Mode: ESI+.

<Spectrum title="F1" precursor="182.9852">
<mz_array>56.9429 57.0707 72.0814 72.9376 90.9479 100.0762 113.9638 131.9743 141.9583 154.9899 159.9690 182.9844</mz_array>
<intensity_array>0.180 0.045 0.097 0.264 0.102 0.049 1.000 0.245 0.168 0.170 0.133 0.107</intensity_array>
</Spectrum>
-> Likely inorganic or metal-containing ion. Confidence 0.80. Eluted at 7.6 min.

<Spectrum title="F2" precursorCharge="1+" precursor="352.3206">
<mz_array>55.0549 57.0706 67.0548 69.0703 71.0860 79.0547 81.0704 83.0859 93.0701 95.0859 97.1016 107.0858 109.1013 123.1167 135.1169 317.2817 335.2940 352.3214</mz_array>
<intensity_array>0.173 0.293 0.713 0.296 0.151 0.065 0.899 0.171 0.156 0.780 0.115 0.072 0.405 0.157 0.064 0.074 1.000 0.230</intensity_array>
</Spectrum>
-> A weak lead: FA 22:3, C22H38O2, [M+NH4]+. Confidence 0.50. Eluted at 7.6 min.

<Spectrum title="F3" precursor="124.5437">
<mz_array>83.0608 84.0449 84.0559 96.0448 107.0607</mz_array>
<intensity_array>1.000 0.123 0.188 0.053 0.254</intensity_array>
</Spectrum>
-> No confident match or formula. Eluted at 7.6 min.

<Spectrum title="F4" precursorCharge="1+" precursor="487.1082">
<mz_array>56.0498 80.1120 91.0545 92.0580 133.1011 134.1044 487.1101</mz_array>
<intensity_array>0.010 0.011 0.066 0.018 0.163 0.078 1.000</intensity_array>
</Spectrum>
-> By mass alone: 133.1011 C10H13+, 91.0545 C7H7+, 56.0498 C3H6N+. Commonly read as 91.0545 (benzyl or tropylium), though other structures fit. Eluted at 7.6 min.

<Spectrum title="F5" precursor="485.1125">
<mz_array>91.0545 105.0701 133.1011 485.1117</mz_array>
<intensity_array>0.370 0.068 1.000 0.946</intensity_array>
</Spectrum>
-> Ranked ion formulas (unconfirmed): C17H25O16+ 0.45; C21H25O11S+ 0.15. By mass alone: 133.1011 C10H13+, 105.0701 C8H9+, 91.0545 C7H7+. Commonly read as 91.0545 (benzyl or tropylium), though other structures fit. Eluted at 7.6 min.

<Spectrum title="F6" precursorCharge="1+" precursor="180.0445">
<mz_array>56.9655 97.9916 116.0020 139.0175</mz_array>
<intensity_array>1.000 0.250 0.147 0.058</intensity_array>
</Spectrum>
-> Reads as calcium adduct ion (CaC6H10N3O+). Confidence 0.90. Eluted at 7.6 min.

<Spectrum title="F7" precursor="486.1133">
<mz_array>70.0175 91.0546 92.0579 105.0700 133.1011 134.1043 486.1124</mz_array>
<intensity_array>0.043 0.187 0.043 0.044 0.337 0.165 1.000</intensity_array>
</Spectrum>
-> By mass alone: 133.1011 C10H13+, 105.0700 C8H9+, 91.0546 C7H7+. Commonly read as 91.0546 (benzyl or tropylium), though other structures fit. Eluted at 7.6 min.

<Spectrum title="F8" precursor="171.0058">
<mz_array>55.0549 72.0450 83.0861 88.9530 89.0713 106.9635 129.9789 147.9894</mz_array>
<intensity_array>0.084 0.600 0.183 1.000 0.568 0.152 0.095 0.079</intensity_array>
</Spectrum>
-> Ion formula C8H4NaO3+; adduct and structure open. This ion alone may not settle the call. Much of the strong signal is not assigned to this ion. Eluted at 7.7 min.

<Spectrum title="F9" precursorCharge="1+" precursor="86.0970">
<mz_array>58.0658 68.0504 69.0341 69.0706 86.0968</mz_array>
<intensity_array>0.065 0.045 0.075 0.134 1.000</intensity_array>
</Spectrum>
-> Ion C5H12N+, likely [M+H]+ of C5H11N; structure open. Confidence 0.90. Eluted at 7.7 min.
Ranked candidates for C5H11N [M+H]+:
- Piperidine, C1CCNCC1, p=41%
- 3-methylbutan-1-imine, CC(C)CC=N, p=10%
- 2-methylbutan-1-imine, CCC(C)C=N, p=4%
- not listed, p=45%

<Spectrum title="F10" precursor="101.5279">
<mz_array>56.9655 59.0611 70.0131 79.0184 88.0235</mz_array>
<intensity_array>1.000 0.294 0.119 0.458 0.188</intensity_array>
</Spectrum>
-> No annotation. Eluted at 7.7 min.

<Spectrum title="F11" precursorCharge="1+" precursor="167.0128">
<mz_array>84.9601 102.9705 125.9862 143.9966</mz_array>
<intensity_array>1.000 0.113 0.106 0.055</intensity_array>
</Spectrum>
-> Reads as calcium adduct ion (CaC5H7N2O2+). Confidence 0.89. Eluted at 7.8 min.

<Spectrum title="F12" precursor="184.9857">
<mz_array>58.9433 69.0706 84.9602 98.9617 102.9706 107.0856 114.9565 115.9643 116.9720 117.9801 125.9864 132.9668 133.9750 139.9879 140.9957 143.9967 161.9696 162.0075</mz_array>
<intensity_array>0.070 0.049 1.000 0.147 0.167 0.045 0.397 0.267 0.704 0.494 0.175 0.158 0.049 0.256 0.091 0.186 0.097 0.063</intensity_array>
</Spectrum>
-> Likely inorganic or metal-containing ion. Confidence 0.80. Eluted at 7.8 min.

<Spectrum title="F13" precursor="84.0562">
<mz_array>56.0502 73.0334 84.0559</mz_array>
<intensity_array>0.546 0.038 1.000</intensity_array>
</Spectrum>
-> Tentative composition C3H6N3+. A better scan would help confirm this. Eluted at 7.8 min.

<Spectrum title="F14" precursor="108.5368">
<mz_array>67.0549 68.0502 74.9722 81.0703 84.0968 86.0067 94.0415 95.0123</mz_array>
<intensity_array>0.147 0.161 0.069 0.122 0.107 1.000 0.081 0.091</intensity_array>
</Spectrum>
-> No annotation. Eluted at 7.8 min.

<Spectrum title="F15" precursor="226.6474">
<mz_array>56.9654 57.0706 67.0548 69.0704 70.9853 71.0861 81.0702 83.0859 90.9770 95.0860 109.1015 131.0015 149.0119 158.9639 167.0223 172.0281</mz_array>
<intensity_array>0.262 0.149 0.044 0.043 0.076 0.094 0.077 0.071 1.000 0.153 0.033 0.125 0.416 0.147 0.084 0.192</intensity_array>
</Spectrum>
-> No annotation. Eluted at 7.8 min.

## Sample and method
Acquired on: Q Exactive Plus
This injection: setting: city: Mustang; method: C18 reverse phase, positive mode, Q Exactive Plus; extract: methanol/dichloromethane/ethyl acetate/acetonitrile 1:1:1:1; state: OK; material: backyard soil
Title: Universtiy of Oklahoma USA soils 2019
